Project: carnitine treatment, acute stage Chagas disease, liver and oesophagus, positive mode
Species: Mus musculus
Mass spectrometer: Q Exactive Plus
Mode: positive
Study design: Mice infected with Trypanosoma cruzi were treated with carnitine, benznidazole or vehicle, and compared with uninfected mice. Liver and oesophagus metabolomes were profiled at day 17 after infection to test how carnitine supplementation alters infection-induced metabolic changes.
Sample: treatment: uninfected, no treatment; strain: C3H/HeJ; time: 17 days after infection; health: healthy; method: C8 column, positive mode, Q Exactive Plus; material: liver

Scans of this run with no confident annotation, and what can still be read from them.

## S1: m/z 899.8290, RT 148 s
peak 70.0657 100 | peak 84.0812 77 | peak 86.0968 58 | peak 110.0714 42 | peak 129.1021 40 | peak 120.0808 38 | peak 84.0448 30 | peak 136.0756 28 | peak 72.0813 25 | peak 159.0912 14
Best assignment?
Fragments with one fitting formula: 86.0968 C5H12N+, 84.0812 C5H10N+, 70.0657 C4H8N+.

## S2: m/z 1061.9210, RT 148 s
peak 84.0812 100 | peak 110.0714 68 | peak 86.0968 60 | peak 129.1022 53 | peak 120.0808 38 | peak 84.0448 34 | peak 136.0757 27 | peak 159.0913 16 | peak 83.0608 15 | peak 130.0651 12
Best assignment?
Fragments with one fitting formula: 120.0808 C8H10N+, 86.0968 C5H12N+, 84.0812 C5H10N+.

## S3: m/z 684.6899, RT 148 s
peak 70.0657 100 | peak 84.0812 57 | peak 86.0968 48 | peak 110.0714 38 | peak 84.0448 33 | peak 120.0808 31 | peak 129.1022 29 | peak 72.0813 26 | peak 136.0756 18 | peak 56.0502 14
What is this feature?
Fragments with one fitting formula: 86.0968 C5H12N+, 84.0812 C5H10N+, 70.0657 C4H8N+.

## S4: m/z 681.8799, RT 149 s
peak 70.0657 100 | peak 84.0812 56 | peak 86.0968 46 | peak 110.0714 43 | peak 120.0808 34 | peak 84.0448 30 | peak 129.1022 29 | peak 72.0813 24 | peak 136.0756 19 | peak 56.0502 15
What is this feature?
Fragments with one fitting formula: 86.0968 C5H12N+, 84.0812 C5H10N+, 70.0657 C4H8N+.

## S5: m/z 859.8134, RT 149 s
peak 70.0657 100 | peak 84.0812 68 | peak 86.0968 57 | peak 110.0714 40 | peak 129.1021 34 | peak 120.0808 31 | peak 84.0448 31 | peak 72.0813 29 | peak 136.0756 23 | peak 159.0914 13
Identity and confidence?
Fragments with one fitting formula: 86.0968 C5H12N+, 84.0812 C5H10N+, 70.0657 C4H8N+.

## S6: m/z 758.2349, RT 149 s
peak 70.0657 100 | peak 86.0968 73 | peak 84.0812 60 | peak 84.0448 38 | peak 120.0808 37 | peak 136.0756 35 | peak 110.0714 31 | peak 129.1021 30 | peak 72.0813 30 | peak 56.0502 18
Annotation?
Fragments with one fitting formula: 86.0968 C5H12N+, 84.0812 C5H10N+, 70.0657 C4H8N+.

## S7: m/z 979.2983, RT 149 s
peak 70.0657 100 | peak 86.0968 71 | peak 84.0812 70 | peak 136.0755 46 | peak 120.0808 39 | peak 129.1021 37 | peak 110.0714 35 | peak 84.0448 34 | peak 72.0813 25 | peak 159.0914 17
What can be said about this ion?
Fragments with one fitting formula: 86.0968 C5H12N+, 84.0812 C5H10N+, 70.0657 C4H8N+.

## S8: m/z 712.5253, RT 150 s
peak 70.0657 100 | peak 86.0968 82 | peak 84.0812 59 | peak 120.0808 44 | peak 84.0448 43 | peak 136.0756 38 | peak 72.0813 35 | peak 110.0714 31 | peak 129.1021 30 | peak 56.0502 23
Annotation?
Candidate ion formulas, none certain: C42H70N3O6+ (score 0.08, explains 100%). Fragments with one fitting formula: 86.0968 C5H12N+, 84.0812 C5H10N+, 70.0657 C4H8N+.
